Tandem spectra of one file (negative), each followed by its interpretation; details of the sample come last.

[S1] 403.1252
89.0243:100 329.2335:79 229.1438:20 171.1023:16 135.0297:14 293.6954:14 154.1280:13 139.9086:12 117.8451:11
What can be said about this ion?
Ion formula C17H23O11-; adduct and structure open. The spectrum may be mixed. Retention time: 56 s. CE 30.

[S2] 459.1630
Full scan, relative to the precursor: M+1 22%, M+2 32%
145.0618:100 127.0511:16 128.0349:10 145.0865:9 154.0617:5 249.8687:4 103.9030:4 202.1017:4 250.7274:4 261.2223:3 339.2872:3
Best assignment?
Unknown. Retention time: 50 s. CE 30.

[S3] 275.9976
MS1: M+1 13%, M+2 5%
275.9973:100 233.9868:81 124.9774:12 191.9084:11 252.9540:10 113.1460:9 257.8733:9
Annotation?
Ion C12H6NO5S-, likely [M-H]- of C12H7NO5S; structure open. This scan alone may not settle the call. Retention time: 55 s. CE 30.

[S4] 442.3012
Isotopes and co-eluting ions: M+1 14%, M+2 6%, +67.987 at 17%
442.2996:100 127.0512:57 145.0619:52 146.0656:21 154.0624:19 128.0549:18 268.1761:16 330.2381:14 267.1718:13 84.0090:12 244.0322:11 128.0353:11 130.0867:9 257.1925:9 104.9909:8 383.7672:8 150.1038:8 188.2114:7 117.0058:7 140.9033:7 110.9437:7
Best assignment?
Ion C23H41N2O6-, likely [M-H]- of C23H42N2O6; structure open. Class: Carboxylic acids and derivatives. What was isolated is the M+1 isotope of that ion. Retention time: 59 s. CE 30.

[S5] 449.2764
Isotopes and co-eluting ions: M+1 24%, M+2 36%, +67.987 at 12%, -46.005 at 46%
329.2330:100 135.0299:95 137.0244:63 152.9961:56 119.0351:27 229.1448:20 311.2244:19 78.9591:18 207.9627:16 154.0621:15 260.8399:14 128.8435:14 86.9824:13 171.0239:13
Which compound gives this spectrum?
Ion formula probably C22H41O9-. Another ion of the same compound would help confirm this. Retention time: 57 s. CE 30.
Annotated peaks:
- 119.0351 C4H7O4-
- 135.0299 C4H7O5-
- 137.0244 C7H5O3-
- 229.1448 C12H21O4-
- 311.2244 C18H31O4-
- 329.2330 C18H33O5-

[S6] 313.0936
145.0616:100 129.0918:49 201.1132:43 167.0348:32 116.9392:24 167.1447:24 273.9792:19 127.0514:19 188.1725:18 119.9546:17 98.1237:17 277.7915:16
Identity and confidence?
Ion formula C14H17O8-; adduct and structure open. Another ion of the same compound would help confirm this. Much of the strong signal is not assigned to this ion. The spectrum may be mixed. Retention time: 48 s. CE 30.

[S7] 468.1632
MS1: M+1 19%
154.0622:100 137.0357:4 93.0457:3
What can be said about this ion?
Formula candidates: C20H26N3O10- (score 0.88, explains 77%). The first would be C20H27N3O10 as [M-H]-. Assuming C20H26N3O10-: main product ions: 154.0622 C6H8N3O2-, 137.0357 C6H5N2O2-. Retention time: 51 s. CE 30.

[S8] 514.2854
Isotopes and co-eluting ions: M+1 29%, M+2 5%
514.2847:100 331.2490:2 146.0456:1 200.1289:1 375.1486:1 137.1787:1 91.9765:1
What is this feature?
[M-H]- of C26H45NO7S; a weak lead is Taurocholic acid, CC(CCC(=O)NCCS(=O)(=O)O)C1CCC2C3C(O)CC4CC(O)CCC4(C)C3CC(O)C12C or something close to it. Class: Steroids and steroid derivatives. Retention time: 51 s. CE 30.
Annotated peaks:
- 146.0456 C5H8NO4-
- 200.1289 C10H18NO3-
- 331.2490 C18H35O5-
- 375.1486 C17H27O7S-
- 514.2847 C26H44NO7S- (precursor)
Possible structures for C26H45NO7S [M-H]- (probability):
- CC(CCC(=O)NCCS(=O)(=O)O)C1CCC2C3(O)CCC4CC(O)CCC4(C)C3CC(O)C12C 0.12
- Taurocholic acid, CC(CCC(=O)NCCS(=O)(=O)O)C1CCC2C3C(O)CC4CC(O)CCC4(C)C3CC(O)C12C 0.05
- CC(CCC(=O)C(CN)S(=O)(=O)O)C1CCC2C3C(O)CC4CC(O)CCC4(C)C3CC(O)C12C 0.05
- CC(CCC(O)=NCCOS(=O)(=O)O)C1CCC2C3C(O)CC4CC(O)CCC4(C)C3CCC12C 0.04
- something else 0.74

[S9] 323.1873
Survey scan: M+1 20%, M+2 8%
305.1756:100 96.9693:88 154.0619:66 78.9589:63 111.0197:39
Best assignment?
Ion formula probably C18H27O5-. This scan alone may not settle the call. Much of the strong signal is not assigned to this ion. Retention time: 57 s. CE 30.

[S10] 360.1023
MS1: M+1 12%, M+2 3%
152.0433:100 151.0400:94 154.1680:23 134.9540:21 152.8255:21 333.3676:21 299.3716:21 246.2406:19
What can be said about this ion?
Ion formula C15H19O10-; adduct and structure open. What was isolated is the M+1 isotope of that ion. Retention time: 53 s. CE 30.

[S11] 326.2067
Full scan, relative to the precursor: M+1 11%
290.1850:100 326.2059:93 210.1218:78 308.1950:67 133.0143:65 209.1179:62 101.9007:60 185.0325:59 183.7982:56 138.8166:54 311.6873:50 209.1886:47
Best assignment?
Ion formula probably C18H29O5-. What was isolated is the M+1 isotope of that ion. Retention time: 57 s. CE 30.

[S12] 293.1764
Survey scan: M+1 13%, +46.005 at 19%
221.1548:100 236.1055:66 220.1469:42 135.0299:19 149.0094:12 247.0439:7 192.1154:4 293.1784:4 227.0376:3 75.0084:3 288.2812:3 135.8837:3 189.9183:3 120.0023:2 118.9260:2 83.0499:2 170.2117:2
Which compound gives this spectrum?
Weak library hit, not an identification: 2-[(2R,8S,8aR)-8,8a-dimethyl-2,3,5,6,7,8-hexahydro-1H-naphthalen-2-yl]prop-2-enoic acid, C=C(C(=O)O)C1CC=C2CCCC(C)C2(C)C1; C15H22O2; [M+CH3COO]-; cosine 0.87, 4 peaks. Formula candidates: C17H25O4- (score 0.89, explains 58%). Retention time: 55 s. CE 30.

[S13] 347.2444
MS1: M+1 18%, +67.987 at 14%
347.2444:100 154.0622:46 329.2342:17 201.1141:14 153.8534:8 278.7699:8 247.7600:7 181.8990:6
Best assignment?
Ion C18H35O6-, likely [M-H]- of C18H36O6; structure open. Retention time: 57 s. CE 30.

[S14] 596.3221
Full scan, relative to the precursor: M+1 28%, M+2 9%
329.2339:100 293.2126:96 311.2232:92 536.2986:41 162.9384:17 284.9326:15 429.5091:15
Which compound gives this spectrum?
Tentatively the lipid LPC 18:2;O2 (C26H50NO9P, [M+HCOO]-). Retention time: 58 s. CE 30.
Annotated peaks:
- 293.2126 C18H29O3-
- 311.2232 C18H31O4-
- 329.2339 C18H33O5-
- 536.2986 C25H47NO9P-

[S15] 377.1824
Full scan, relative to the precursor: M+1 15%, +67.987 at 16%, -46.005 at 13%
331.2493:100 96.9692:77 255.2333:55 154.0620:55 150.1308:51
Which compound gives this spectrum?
Ion formula C17H29O9-; adduct and structure open. This scan alone may not settle the call. Much of the strong signal is not assigned to this ion. Retention time: 54 s. CE 30.

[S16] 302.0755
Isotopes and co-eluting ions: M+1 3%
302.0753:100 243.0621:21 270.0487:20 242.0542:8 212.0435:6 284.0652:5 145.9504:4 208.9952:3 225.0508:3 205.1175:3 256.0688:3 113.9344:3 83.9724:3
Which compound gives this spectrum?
Ion formula probably C16H13O6-. What was isolated is the M+1 isotope of that ion. Retention time: 57 s. CE 30.

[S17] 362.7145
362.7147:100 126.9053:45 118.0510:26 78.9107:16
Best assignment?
Reads as inorganic or metal-containing ion. This scan alone may not settle the call. The spectrum may be mixed. Retention time: 49 s. CE 30.

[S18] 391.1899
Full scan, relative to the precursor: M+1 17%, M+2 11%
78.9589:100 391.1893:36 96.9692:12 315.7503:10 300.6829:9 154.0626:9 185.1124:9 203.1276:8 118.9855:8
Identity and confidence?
Ion formula probably C18H32O7P-. This scan alone may not settle the call. Retention time: 53 s. CE 30.
Annotated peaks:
- 78.9589 O3P-
- 96.9692 H2O4P-
- 391.1893 C18H32O7P- (precursor)

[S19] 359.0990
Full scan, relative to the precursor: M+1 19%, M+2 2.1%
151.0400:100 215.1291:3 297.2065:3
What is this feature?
[M+HCOO]- of C14H18O8; a weak lead is COC(=O)c1ccc(OC2OC(CO)C(O)C(O)C2O)cc1 or something close to it. Retention time: 53 s. CE 30.
Annotated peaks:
- 151.0400 C8H7O3-
Possible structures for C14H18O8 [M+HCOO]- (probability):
- COC(=O)c1ccc(OC2OC(CO)C(O)C(O)C2O)cc1 0.66
- something else 0.34

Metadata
Organism or sample type: Helicoverpa armigera
MS platform: Thermo Fusion Tribrid Orbitrap
Preparation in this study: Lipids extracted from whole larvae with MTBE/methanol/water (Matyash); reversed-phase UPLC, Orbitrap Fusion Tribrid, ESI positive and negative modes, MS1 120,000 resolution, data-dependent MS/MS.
Sample: treatment: artificial diet with rCanPI-7 protease inhibitor; method: negative mode; material: whole larvae; medium: artificial diet; time: mid response (12-24 h)
Study: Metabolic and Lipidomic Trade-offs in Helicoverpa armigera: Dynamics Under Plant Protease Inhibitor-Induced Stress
